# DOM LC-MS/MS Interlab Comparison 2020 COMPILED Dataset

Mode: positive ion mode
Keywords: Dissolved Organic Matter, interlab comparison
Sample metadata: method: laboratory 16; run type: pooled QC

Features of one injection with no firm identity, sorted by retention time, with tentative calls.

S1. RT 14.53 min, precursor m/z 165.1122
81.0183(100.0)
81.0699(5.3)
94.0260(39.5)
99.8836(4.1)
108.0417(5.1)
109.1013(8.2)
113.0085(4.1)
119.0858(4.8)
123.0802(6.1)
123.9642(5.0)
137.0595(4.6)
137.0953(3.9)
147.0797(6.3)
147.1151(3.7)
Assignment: Ranked ion formulas (unconfirmed): C7H17O4+, score 0.54. Top candidate: [M+H]+ of C7H16O4. Assuming C7H17O4+: assigned ions: 81.0699 C6H9+, 81.0183 CH5O4+.

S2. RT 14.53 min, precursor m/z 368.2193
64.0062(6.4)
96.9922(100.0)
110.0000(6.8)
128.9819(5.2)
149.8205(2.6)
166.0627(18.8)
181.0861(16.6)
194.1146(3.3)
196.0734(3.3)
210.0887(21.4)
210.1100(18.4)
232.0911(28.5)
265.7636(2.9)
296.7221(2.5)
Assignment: Ranked ion formulas (unconfirmed): C16H35NO6P+, score 0.15.

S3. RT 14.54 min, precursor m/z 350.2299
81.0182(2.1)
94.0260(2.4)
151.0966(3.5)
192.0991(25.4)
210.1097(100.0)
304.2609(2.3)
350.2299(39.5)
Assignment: Ion C18H33NNaO4+, likely [M+Na]+ of C18H33NO4; structure open.
Fragment ions: m/z 350.2299 precursor; m/z 210.1097 C9H17NNaO3+; m/z 192.0991 C9H15NNaO2+

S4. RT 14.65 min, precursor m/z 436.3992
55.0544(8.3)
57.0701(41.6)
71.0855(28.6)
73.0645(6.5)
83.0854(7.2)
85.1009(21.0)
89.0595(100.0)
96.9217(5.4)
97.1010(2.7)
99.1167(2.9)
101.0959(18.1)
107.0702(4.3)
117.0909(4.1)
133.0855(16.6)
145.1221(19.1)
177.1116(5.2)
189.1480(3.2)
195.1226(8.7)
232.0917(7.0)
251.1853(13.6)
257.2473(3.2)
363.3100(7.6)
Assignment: [M+NH4]+ of C24H50O5; a weak lead is 1-[2-[2-[2-(2-butoxyethoxy)ethoxy]ethoxy]ethoxy]dodecane, CCCCCCCCCCCCOCCOCCOCCOCCOCCCC or something close to it. Likely class: Organooxygen compounds.
Possible structures for C24H50O5 [M+NH4]+ (probability): 1-[2-[2-[2-(2-butoxyethoxy)ethoxy]ethoxy]ethoxy]dodecane, CCCCCCCCCCCCOCCOCCOCCOCCOCCCC, p=0.66; none of these, p=0.34
Fragment ions: m/z 363.3100 C20H43O5+ (loss of C4H11N); m/z 251.1853 C12H27O5+; m/z 195.1226 C8H19O5+; m/z 145.1221 C8H17O2+; m/z 117.0909 C6H13O2+; m/z 107.0702 C4H11O3+; m/z 101.0959 C6H13O+; m/z 85.1009 C6H13+; m/z 83.0854 C6H11+; m/z 73.0645 C4H9O+; m/z 71.0855 C5H11+; m/z 57.0701 C4H9+; m/z 55.0544 C4H7+

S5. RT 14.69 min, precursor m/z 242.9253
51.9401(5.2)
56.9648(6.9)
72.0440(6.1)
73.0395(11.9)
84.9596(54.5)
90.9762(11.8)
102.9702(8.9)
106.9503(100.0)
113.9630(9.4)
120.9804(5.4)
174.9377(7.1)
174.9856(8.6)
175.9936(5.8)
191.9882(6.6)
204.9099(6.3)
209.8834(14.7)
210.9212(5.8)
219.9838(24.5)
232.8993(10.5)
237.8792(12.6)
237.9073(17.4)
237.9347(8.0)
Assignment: Reads as inorganic or metal-containing ion.

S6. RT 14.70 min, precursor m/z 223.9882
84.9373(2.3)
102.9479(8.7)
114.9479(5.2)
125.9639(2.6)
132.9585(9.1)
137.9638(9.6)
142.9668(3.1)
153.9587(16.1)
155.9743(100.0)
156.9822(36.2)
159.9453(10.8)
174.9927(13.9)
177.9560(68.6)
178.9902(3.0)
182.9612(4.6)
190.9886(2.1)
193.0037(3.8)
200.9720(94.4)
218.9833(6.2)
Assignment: Reads as inorganic or metal-containing ion.

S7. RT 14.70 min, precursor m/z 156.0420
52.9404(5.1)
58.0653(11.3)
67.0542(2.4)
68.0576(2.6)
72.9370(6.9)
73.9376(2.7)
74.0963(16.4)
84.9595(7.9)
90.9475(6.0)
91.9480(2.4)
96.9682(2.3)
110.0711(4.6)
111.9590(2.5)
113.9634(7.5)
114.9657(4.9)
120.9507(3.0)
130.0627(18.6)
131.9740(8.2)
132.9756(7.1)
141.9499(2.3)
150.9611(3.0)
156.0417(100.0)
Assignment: Reads as inorganic or metal-containing ion. This scan alone may not settle the call.

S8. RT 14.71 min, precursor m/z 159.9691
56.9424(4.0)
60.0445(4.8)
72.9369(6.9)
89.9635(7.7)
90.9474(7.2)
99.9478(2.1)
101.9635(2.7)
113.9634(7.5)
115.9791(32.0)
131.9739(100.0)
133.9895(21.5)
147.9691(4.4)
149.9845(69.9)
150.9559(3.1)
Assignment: Reads as inorganic or metal-containing ion.
